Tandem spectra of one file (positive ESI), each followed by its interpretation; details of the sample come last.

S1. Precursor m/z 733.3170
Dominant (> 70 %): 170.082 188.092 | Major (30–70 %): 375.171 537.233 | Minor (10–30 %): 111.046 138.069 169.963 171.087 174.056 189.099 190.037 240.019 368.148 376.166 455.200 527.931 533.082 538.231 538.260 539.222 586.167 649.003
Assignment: No confident formula. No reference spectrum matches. RT = 2.7 min

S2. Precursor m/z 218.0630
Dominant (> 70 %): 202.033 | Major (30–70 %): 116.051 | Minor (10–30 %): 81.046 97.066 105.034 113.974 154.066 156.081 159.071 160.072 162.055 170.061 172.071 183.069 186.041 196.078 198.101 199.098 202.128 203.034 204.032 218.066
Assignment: Ion formula probably C12H12NOS+. Much of the strong signal is not assigned to this ion. RT = 3.9 min

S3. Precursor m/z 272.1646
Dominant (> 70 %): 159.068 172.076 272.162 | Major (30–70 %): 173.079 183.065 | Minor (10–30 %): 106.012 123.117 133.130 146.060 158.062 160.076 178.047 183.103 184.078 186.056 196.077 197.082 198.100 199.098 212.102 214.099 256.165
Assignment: Likely formula C17H21NO2 ([M+H]+, ion C17H22NO2+). RT = 4.8 min

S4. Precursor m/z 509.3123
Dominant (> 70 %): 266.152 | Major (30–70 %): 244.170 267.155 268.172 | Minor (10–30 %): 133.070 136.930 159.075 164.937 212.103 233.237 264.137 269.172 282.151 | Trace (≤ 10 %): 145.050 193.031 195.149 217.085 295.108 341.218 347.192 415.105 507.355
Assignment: Ion formula probably C32H42N2NaO2+. A better scan would help confirm this. RT = 5.4 min

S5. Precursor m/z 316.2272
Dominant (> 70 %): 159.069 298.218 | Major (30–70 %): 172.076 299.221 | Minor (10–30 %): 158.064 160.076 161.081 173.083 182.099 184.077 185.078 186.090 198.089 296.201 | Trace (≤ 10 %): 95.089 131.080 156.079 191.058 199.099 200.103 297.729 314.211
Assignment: Likely formula C20H29NO2 ([M+H]+, ion C20H30NO2+). Class: Quinolines and derivatives. (p = 0.79). RT = 6.0 min.
Peaks: m/z 160.076 C10H10NO+ | m/z 172.076 C11H10NO+ | m/z 186.090 C12H12NO+ | m/z 298.218 C20H28NO+ (loss of H2O)

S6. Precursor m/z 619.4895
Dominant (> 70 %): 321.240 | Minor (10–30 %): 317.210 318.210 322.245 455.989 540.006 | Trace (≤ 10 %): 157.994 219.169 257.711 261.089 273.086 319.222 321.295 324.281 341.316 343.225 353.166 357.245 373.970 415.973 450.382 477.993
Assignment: Ion formula probably C36H68NaO6+. A better scan would help confirm this. (p = 0.89). RT = 7.2 min.
Peaks: m/z 321.240 C18H34NaO3+

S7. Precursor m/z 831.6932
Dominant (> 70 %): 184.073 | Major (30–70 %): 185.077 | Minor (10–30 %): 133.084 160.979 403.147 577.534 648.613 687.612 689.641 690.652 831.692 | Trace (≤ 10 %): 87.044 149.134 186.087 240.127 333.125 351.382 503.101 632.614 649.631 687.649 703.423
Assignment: Probably SM 42:1;O3, C47H95N2O7P, as [M+H]+. A better scan would help confirm this. (p = 0.70). RT = 8.1 min.
Peaks: m/z 87.044 C4H7O2+ | m/z 184.073 C5H15NO4P+ | m/z 186.087 C5H17NO4P+ | m/z 648.613 C45H78NO+ | m/z 649.631 C46H81O+ | m/z 690.652 C41H89NO4P+ | m/z 831.692 C47H96N2O7P+ (precursor)

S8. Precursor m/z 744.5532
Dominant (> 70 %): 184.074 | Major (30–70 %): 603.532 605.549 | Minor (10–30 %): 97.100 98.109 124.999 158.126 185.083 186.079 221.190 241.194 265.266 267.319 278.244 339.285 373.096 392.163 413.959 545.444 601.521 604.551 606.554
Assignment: Ion formula probably C41H79NO8P+. Class: Glycerophospholipids. (p = 0.74). RT = 8.8 min.
Peaks: m/z 124.999 C2H6O4P+ | m/z 184.074 C5H15NO4P+ | m/z 221.190 C15H25O+ | m/z 241.194 C18H25+ | m/z 601.521 C39H69O4+ | m/z 603.532 C39H71O4+ | m/z 605.549 C39H73O4+

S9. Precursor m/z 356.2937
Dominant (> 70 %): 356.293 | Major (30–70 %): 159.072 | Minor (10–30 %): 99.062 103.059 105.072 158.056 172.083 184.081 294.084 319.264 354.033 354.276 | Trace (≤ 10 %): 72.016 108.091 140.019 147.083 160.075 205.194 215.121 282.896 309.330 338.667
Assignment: Ion formula probably C24H38NO+. A better scan would help confirm this. Much of the strong signal is not assigned to this ion. RT = 8.9 min

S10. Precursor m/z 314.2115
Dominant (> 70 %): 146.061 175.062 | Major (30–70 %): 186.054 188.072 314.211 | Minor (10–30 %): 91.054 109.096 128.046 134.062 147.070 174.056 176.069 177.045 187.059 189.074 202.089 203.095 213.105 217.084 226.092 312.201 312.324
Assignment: Ion formula probably C20H28NO2+. A better scan would help confirm this. (p = 0.81). RT = 9.8 min.
Peaks: m/z 91.054 C7H7+ | m/z 146.061 C9H8NO+ | m/z 174.056 C10H8NO2+ | m/z 186.054 C11H8NO2+ | m/z 188.072 C11H10NO2+ | m/z 314.211 C20H28NO2+ (precursor)

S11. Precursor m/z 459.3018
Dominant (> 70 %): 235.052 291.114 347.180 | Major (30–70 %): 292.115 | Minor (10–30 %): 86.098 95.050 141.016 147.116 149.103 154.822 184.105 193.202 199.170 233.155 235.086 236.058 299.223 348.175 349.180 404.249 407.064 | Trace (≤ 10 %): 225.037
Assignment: Ion formula probably C30H39N2O2+. Another ion of the same compound would help confirm this. (p = 0.80). RT = 9.9 min.
Peaks: m/z 95.050 C6H7O+ | m/z 147.116 C11H15+ | m/z 199.170 C12H23O2+ | m/z 233.155 C15H21O2+ | m/z 235.086 C15H11N2O+ | m/z 291.114 C18H15N2O2+

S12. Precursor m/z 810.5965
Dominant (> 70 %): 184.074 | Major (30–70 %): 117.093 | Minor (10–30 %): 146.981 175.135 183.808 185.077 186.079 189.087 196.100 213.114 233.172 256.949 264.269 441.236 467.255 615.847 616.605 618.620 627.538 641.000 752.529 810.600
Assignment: Probably PC 38:4, C46H84NO8P, as [M+H]+. (p = 0.74). RT = 10.1 min.
Peaks: m/z 184.074 C5H15NO4P+ | m/z 213.114 C11H17O4+ | m/z 264.269 C18H34N+ | m/z 467.255 C25H40O6P+ | m/z 616.605 C41H78NO2+ | m/z 618.620 C41H80NO2+ | m/z 627.538 C41H71O4+ | m/z 810.600 C46H85NO8P+ (precursor)

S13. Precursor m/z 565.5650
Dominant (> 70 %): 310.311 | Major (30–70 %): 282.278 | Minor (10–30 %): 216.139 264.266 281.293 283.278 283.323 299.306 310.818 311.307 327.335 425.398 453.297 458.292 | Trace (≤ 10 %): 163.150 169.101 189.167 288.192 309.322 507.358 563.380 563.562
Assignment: Ion formula probably C36H73N2O2+. (p = 0.57). RT = 10.1 min.
Chance of each structure for C36H72N2O2 [M+H]+: N-[2-(hexadecanoylamino)ethyl]octadecanamide, CCCCCCCCCCCCCCCCCC(=O)NCCNC(=O)CCCCCCCCCCCCCCC (0.37) | N-[4-(hexadecanoylamino)butyl]hexadecanamide, CCCCCCCCCCCCCCCC(=O)NCCCCNC(=O)CCCCCCCCCCCCCCC (0.05) | none of these (0.58)
Peaks: m/z 281.293 C18H37N2+ | m/z 282.278 C18H36NO+ | m/z 299.306 C18H39N2O+ | m/z 310.311 C20H40NO+ | m/z 311.307 C19H39N2O+ | m/z 327.335 C20H43N2O+

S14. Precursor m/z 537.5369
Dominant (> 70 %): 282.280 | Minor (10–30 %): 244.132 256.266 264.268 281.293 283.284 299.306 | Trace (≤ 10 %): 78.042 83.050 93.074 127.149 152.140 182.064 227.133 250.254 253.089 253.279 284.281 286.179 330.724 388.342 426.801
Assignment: Ion formula probably C34H69N2O2+. A better scan would help confirm this. (p = 0.69). RT = 10.1 min.
Chance of each structure for C34H68N2O2 [M+H]+: N-[2-(hexadecanoylamino)ethyl]hexadecanamide, CCCCCCCCCCCCCCCC(=O)NCCNC(=O)CCCCCCCCCCCCCCC (0.13) | none of these (0.87)
Peaks: m/z 83.050 C5H7O+ | m/z 127.149 C9H19+ | m/z 250.254 C17H32N+ | m/z 264.268 C18H34N+ | m/z 282.280 C18H36NO+ | m/z 299.306 C18H39N2O+

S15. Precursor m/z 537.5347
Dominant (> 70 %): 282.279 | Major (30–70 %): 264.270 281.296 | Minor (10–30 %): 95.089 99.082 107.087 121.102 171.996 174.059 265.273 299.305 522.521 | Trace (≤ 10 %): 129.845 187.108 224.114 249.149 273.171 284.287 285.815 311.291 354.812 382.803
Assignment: Ion formula probably C34H69N2O2+. A better scan would help confirm this. (p = 0.72). RT = 10.1 min.
Chance of each structure for C34H68N2O2 [M+H]+: N-[2-(hexadecanoylamino)ethyl]hexadecanamide, CCCCCCCCCCCCCCCC(=O)NCCNC(=O)CCCCCCCCCCCCCCC (0.24) | none of these (0.76)
Peaks: m/z 107.087 C8H11+ | m/z 121.102 C9H13+ | m/z 264.270 C18H34N+ | m/z 281.296 C18H37N2+ | m/z 282.279 C18H36NO+ | m/z 299.305 C18H39N2O+

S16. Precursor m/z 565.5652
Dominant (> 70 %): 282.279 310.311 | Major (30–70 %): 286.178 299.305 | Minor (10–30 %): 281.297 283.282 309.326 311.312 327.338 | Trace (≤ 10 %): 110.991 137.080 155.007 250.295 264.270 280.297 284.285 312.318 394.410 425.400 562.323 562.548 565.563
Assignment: [M+H]+ of C36H72N2O2; probably N-[2-(hexadecanoylamino)ethyl]octadecanamide, CCCCCCCCCCCCCCCCCC(=O)NCCNC(=O)CCCCCCCCCCCCCCC or a near isomer. Class: Fatty Acyls. (p = 0.74). RT = 10.1 min.
Chance of each structure for C36H72N2O2 [M+H]+: N-[2-(hexadecanoylamino)ethyl]octadecanamide, CCCCCCCCCCCCCCCCCC(=O)NCCNC(=O)CCCCCCCCCCCCCCC (0.74) | none of these (0.26)
Peaks: m/z 264.270 C18H34N+ | m/z 281.297 C18H37N2+ | m/z 282.279 C18H36NO+ | m/z 299.305 C18H39N2O+ | m/z 309.326 C20H41N2+ | m/z 310.311 C20H40NO+ | m/z 327.338 C20H43N2O+ | m/z 565.563 C36H73N2O2+ (precursor)

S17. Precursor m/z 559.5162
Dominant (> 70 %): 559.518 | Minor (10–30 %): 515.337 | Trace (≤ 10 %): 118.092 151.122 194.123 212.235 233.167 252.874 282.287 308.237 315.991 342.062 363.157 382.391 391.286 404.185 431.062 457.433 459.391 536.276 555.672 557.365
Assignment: Ion formula probably C34H68N2NaO2+. Another ion of the same compound would help confirm this. RT = 10.4 min

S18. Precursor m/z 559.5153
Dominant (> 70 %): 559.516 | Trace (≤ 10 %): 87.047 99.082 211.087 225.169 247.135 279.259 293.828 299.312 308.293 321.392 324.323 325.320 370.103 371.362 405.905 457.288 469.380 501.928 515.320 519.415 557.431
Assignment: The ion is C34H68N2NaO2+. Another ion of the same compound would help confirm this. RT = 10.6 min

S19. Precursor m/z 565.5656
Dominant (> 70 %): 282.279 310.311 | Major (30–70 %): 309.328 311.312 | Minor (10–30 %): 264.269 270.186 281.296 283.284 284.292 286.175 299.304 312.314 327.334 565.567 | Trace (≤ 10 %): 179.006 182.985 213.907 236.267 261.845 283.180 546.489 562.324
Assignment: Ion formula probably C36H73N2O2+. (p = 0.57). RT = 10.8 min.
Chance of each structure for C36H72N2O2 [M+H]+: N-[2-(hexadecanoylamino)ethyl]octadecanamide, CCCCCCCCCCCCCCCCCC(=O)NCCNC(=O)CCCCCCCCCCCCCCC (0.20) | N-[4-(hexadecanoylamino)butyl]hexadecanamide, CCCCCCCCCCCCCCCC(=O)NCCCCNC(=O)CCCCCCCCCCCCCCC (0.13) | none of these (0.67)
Peaks: m/z 264.269 C18H34N+ | m/z 281.296 C18H37N2+ | m/z 282.279 C18H36NO+ | m/z 299.304 C18H39N2O+ | m/z 309.328 C20H41N2+ | m/z 310.311 C20H40NO+ | m/z 327.334 C20H43N2O+ | m/z 565.567 C36H73N2O2+ (precursor)

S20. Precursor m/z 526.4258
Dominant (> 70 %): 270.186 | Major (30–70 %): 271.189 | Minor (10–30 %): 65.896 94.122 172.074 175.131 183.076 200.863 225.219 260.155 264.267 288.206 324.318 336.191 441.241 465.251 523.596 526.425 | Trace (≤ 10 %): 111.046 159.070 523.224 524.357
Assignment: Ion formula probably C34H56NO3+. RT = 10.8 min

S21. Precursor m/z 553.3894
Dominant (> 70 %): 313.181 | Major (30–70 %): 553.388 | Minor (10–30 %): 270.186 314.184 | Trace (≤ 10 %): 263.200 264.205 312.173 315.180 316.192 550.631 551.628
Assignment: Ion formula probably C30H58NaO5S+. (p = 0.71). RT = 10.9 min.
Chance of each structure for C30H58O5S [M+Na]+: Didodecyl 3,3'-sulphinylbispropionate, CCCCCCCCCCCCOC(=O)CC[S+]([O-])CCC(=O)OCCCCCCCCCCCC (0.37) | none of these (0.63)

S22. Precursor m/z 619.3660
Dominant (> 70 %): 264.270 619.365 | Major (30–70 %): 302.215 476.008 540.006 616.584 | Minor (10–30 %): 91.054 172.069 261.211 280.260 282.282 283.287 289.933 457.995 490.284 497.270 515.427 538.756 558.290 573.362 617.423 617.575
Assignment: Losses from the precursor: CH2O2 to 573.362. By mass alone: 91.054 C7H7+. Commonly read as 91.054 (benzyl or tropylium), though other structures fit. No confident formula. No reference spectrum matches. RT = 11.0 min

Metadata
Source given for the study: Homo sapiens
Instrument: maXis
Preparation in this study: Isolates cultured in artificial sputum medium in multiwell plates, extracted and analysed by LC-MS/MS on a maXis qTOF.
Medium: artificial sputum medium
Material: culture
Data set: CF Strains ASM Media
Keywords: Cystic Fibrosis, isolates, pathogen
